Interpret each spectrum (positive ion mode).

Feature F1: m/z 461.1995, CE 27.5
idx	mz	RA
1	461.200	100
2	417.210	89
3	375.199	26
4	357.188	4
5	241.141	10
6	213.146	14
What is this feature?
Ion formula probably C19H34NaO11+.
Peak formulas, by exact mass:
m/z 461.200 C19H34NaO11+ precursor
m/z 417.210 C18H34NaO9+
m/z 375.199 C16H32NaO8+
m/z 241.141 C11H22NaO4+
m/z 213.146 C10H22NaO3+

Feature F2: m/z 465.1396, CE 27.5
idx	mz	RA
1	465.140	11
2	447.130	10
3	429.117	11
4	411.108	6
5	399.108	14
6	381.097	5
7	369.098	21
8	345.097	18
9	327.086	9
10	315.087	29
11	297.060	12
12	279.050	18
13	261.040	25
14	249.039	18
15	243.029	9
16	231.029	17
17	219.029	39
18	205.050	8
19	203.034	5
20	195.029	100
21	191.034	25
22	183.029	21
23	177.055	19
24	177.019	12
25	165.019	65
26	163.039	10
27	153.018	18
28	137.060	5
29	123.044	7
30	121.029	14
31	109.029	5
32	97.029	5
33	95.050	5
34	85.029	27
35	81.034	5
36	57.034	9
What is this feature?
Tentatively COc1cc2c(c(O)c1C1OC(CO)C(O)C(O)C1O)C(=O)CC(c1ccc(O)c(O)c1)O2 or a related isomer (C22H24O11, [M+H]+). Likely class: Flavonoids.
Peak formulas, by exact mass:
m/z 465.140 C22H25O11+ precursor
m/z 447.130 C22H23O10+
m/z 411.108 C22H19O8+
m/z 399.108 C21H19O8+
m/z 381.097 C21H17O7+
m/z 369.098 C20H17O7+
m/z 345.097 C18H17O7+
m/z 327.086 C18H15O6+
m/z 315.087 C17H15O6+
m/z 279.050 C13H11O7+
m/z 261.040 C13H9O6+
m/z 249.039 C12H9O6+
m/z 243.029 C13H7O5+
m/z 231.029 C12H7O5+
m/z 219.029 C11H7O5+
m/z 205.050 C11H9O4+
m/z 203.034 C11H7O4+
m/z 195.029 C9H7O5+
m/z 191.034 C10H7O4+
m/z 183.029 C8H7O5+
m/z 177.055 C10H9O3+
m/z 177.019 C9H5O4+
m/z 165.019 C8H5O4+
m/z 163.039 C9H7O3+
m/z 153.018 C7H5O4+
m/z 137.060 C8H9O2+
m/z 123.044 C7H7O2+
m/z 121.029 C7H5O2+
m/z 109.029 C6H5O2+
m/z 97.029 C5H5O2+
m/z 95.050 C6H7O+
m/z 85.029 C4H5O2+
m/z 81.034 C5H5O+
m/z 57.034 C3H5O+

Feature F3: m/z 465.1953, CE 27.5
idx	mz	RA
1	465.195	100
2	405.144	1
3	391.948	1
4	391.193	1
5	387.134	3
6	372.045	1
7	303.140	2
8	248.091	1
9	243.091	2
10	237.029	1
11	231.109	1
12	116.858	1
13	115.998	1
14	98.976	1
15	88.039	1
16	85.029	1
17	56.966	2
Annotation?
Small ions: 88.039 C3H6NO2+, 85.029 C4H5O2+. No confident formula. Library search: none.

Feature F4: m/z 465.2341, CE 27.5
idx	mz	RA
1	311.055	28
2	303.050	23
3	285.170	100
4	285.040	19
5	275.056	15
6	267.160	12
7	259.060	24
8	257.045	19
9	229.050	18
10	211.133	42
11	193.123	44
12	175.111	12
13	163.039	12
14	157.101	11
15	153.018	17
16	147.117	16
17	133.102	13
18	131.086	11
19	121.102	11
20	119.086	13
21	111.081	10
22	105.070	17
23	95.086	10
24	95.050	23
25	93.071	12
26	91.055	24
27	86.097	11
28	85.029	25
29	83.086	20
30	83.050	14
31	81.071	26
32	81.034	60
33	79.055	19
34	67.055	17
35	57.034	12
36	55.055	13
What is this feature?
Neutral losses: C6H12O6 to 285.170. Small ions: 147.117 C11H15+, 133.102 C10H13+, 131.086 C10H11+, 121.102 C9H13+, 119.086 C9H11+, 111.081 C7H11O+, 105.070 C8H9+, 95.086 C7H11+, 95.050 C6H7O+, 91.055 C7H7+. Possible markers: 91.055 (benzyl or tropylium). No confident formula. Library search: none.

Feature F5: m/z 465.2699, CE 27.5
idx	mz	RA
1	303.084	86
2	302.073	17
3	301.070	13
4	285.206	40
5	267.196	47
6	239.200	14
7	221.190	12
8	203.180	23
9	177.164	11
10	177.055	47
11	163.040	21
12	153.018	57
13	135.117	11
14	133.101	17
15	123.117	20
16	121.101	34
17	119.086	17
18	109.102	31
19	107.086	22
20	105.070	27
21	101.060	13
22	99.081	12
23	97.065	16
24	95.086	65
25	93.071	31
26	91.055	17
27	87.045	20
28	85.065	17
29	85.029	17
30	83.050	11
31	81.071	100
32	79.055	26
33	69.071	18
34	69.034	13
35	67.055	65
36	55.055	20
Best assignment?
Ion formula probably C22H41O10+.
Peak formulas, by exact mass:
m/z 285.206 C16H29O4+
m/z 267.196 C16H27O3+
m/z 221.190 C15H25O+
m/z 203.180 C15H23+
m/z 177.164 C13H21+
m/z 177.055 C10H9O3+
m/z 163.040 C9H7O3+
m/z 153.018 C7H5O4+
m/z 135.117 C10H15+
m/z 133.101 C10H13+
m/z 123.117 C9H15+
m/z 121.101 C9H13+
m/z 119.086 C9H11+
m/z 109.102 C8H13+
m/z 107.086 C8H11+
m/z 105.070 C8H9+
m/z 101.060 C5H9O2+
m/z 99.081 C6H11O+
m/z 97.065 C6H9O+
m/z 95.086 C7H11+
m/z 93.071 C7H9+
m/z 91.055 C7H7+
m/z 87.045 C4H7O2+
m/z 85.065 C5H9O+
m/z 85.029 C4H5O2+
m/z 83.050 C5H7O+
m/z 81.071 C6H9+
m/z 79.055 C6H7+
m/z 69.071 C5H9+
m/z 69.034 C4H5O+
m/z 67.055 C5H7+
m/z 55.055 C4H7+

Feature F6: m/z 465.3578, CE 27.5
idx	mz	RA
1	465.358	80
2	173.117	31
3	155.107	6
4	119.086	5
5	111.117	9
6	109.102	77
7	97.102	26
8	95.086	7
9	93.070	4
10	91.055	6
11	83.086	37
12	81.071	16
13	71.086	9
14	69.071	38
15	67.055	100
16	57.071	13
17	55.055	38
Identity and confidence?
Ion formula probably C28H49O5+.
Peak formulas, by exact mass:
m/z 465.358 C28H49O5+ precursor
m/z 173.117 C9H17O3+
m/z 155.107 C9H15O2+
m/z 119.086 C9H11+
m/z 111.117 C8H15+
m/z 109.102 C8H13+
m/z 97.102 C7H13+
m/z 95.086 C7H11+
m/z 93.070 C7H9+
m/z 91.055 C7H7+
m/z 83.086 C6H11+
m/z 81.071 C6H9+
m/z 71.086 C5H11+
m/z 69.071 C5H9+
m/z 67.055 C5H7+
m/z 57.071 C4H9+
m/z 55.055 C4H7+

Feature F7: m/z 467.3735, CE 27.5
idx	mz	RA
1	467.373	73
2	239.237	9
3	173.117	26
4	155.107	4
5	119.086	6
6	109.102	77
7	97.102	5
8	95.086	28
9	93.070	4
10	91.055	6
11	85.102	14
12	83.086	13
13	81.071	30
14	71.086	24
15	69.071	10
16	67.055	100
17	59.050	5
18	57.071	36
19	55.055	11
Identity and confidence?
Ion formula probably C28H51O5+.
Peak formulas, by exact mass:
m/z 467.373 C28H51O5+ precursor
m/z 239.237 C16H31O+
m/z 173.117 C9H17O3+
m/z 155.107 C9H15O2+
m/z 119.086 C9H11+
m/z 109.102 C8H13+
m/z 97.102 C7H13+
m/z 95.086 C7H11+
m/z 93.070 C7H9+
m/z 91.055 C7H7+
m/z 85.102 C6H13+
m/z 83.086 C6H11+
m/z 81.071 C6H9+
m/z 71.086 C5H11+
m/z 69.071 C5H9+
m/z 67.055 C5H7+
m/z 59.050 C3H7O+
m/z 57.071 C4H9+
m/z 55.055 C4H7+

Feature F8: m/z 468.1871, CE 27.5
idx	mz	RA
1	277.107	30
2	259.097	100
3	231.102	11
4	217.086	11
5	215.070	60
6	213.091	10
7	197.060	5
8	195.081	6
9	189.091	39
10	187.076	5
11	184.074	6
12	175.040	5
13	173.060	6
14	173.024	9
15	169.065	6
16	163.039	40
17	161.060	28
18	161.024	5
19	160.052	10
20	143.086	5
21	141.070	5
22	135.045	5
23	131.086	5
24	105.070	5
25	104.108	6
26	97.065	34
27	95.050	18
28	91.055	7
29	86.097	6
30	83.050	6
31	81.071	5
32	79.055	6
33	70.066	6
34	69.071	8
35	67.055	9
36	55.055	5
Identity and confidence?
Ion formula probably C22H30NO10+.
Peak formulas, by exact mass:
m/z 277.107 C15H17O5+
m/z 259.097 C15H15O4+
m/z 231.102 C14H15O3+
m/z 217.086 C13H13O3+
m/z 215.070 C13H11O3+
m/z 213.091 C14H13O2+
m/z 197.060 C13H9O2+
m/z 195.081 C14H11O+
m/z 189.091 C12H13O2+
m/z 187.076 C12H11O2+
m/z 175.040 C10H7O3+
m/z 173.060 C11H9O2+
m/z 169.065 C12H9O+
m/z 163.039 C9H7O3+
m/z 161.060 C10H9O2+
m/z 161.024 C9H5O3+
m/z 143.086 C11H11+
m/z 141.070 C11H9+
m/z 135.045 C8H7O2+
m/z 131.086 C10H11+
m/z 105.070 C8H9+
m/z 97.065 C6H9O+
m/z 95.050 C6H7O+
m/z 91.055 C7H7+
m/z 83.050 C5H7O+
m/z 81.071 C6H9+
m/z 79.055 C6H7+
m/z 69.071 C5H9+
m/z 67.055 C5H7+
m/z 55.055 C4H7+

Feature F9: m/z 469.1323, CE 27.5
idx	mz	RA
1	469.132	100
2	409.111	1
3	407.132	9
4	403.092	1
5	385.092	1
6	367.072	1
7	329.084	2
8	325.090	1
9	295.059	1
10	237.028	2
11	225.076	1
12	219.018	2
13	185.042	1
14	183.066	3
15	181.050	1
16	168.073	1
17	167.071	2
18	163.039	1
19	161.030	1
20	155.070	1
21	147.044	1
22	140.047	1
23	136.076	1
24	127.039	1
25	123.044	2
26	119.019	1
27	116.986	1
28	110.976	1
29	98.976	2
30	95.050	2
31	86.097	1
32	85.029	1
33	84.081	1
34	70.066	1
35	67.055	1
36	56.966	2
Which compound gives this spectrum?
Neutral losses: C2H4O2 to 409.111. Small ions: 167.071 C9H11O3+, 155.070 C8H11O3+, 136.076 C8H10NO+, 127.039 C6H7O3+, 123.044 C7H7O2+, 95.050 C6H7O+, 86.097 C5H12N+, 85.029 C4H5O2+, 84.081 C5H10N+. No confident formula. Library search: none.

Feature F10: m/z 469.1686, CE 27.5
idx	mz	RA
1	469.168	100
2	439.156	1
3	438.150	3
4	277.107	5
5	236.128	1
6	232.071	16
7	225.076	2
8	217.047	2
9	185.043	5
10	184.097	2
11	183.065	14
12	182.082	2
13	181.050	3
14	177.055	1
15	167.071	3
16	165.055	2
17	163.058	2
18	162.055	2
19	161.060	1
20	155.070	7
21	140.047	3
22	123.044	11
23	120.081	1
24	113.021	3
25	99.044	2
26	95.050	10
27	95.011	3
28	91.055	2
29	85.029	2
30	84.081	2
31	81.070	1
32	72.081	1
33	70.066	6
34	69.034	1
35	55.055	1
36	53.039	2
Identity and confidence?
Small ions: 167.071 C9H11O3+, 155.070 C8H11O3+, 123.044 C7H7O2+, 120.081 C8H10N+, 99.044 C5H7O2+, 95.050 C6H7O+, 91.055 C7H7+, 84.081 C5H10N+, 81.070 C6H9+. No confident formula. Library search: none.

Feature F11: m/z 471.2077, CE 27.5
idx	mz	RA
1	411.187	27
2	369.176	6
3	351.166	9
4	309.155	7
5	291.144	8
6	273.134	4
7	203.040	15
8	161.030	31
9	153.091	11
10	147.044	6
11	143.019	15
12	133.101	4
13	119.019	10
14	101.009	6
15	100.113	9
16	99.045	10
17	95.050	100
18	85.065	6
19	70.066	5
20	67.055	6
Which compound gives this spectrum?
Ion formula probably C19H35O13+.
Peak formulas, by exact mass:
m/z 411.187 C17H31O11+
m/z 369.176 C15H29O10+
m/z 351.166 C15H27O9+
m/z 309.155 C13H25O8+
m/z 291.144 C13H23O7+
m/z 273.134 C13H21O6+
m/z 203.040 C4H11O9+
m/z 153.091 C9H13O2+
m/z 147.044 C9H7O2+
m/z 143.019 C2H7O7+
m/z 133.101 C10H13+
m/z 99.045 C5H7O2+
m/z 95.050 C6H7O+
m/z 85.065 C5H9O+
m/z 67.055 C5H7+

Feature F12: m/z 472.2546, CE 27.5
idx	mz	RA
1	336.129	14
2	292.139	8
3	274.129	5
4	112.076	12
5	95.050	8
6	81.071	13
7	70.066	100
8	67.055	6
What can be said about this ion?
Small ions: 112.076 C6H10NO+, 95.050 C6H7O+. No confident formula. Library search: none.

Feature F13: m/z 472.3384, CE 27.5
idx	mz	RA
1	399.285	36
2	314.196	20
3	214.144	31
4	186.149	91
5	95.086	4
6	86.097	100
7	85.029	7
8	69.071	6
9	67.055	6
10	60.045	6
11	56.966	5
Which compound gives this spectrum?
Ion formula probably C24H46N3O6+.
Peak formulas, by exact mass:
m/z 399.285 C21H39N2O5+
m/z 314.196 C16H28NO5+
m/z 214.144 C11H20NO3+
m/z 186.149 C10H20NO2+
m/z 95.086 C7H11+
m/z 86.097 C5H12N+
m/z 85.029 C4H5O2+
m/z 69.071 C5H9+
m/z 67.055 C5H7+
m/z 60.045 C2H6NO+

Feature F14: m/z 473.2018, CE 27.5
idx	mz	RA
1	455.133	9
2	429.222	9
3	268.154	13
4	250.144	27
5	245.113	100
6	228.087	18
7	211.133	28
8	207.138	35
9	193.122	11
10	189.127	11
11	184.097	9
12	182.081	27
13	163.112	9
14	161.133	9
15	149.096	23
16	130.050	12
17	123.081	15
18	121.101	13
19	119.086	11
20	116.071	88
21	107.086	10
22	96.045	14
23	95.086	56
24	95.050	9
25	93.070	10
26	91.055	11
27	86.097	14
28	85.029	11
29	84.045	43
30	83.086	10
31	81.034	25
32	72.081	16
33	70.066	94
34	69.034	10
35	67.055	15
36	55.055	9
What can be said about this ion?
Neutral losses: C12H20O10 to 149.096. Small ions: 163.112 C11H15O+, 161.133 C12H17+, 149.096 C10H13O+, 130.050 C5H8NO3+, 123.081 C8H11O+, 121.101 C9H13+, 119.086 C9H11+, 116.071 C5H10NO2+, 107.086 C8H11+, 96.045 C5H6NO+, 95.086 C7H11+, 95.050 C6H7O+, 93.070 C7H9+, 91.055 C7H7+, 85.029 C4H5O2+, 84.045 C4H6NO+, 83.086 C6H11+, 81.034 C5H5O+. Possible markers: 84.045 (glutamate or glutamine fragment). No confident formula. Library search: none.

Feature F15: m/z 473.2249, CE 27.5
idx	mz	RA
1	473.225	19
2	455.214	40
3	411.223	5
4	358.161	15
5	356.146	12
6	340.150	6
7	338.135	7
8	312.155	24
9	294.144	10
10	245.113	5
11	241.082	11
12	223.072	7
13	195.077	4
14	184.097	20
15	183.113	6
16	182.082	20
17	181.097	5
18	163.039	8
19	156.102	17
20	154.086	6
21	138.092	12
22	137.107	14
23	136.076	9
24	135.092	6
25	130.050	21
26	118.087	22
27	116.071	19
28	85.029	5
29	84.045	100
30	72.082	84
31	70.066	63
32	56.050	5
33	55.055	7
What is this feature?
Ion formula probably C20H33N4O9+.
Peak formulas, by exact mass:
m/z 473.225 C20H33N4O9+ precursor
m/z 455.214 C20H31N4O8+
m/z 358.161 C15H24N3O7+
m/z 356.146 C15H22N3O7+
m/z 340.150 C15H22N3O6+
m/z 338.135 C15H20N3O6+
m/z 312.155 C14H22N3O5+
m/z 245.113 C10H17N2O5+
m/z 241.082 C10H13N2O5+
m/z 223.072 C10H11N2O4+
m/z 195.077 C9H11N2O3+
m/z 184.097 C9H14NO3+
m/z 183.113 C9H15N2O2+
m/z 182.082 C9H12NO3+
m/z 181.097 C9H13N2O2+
m/z 163.039 C9H7O3+
m/z 156.102 C8H14NO2+
m/z 154.086 C8H12NO2+
m/z 138.092 C8H12NO+
m/z 137.107 C8H13N2+
m/z 136.076 C8H10NO+
m/z 135.092 C8H11N2+
m/z 130.050 C5H8NO3+
m/z 118.087 C5H12NO2+
m/z 116.071 C5H10NO2+
m/z 85.029 C4H5O2+
m/z 84.045 C4H6NO+
m/z 72.082 C4H10N+
m/z 70.066 C4H8N+
m/z 56.050 C3H6N+
m/z 55.055 C4H7+

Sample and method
Species named by the depositors: Juncus setchuensis
Acquired on: Q Exactive
Dataset: Reference metabolome of Juncus setchuensis, several tissues, redundant spectra removed
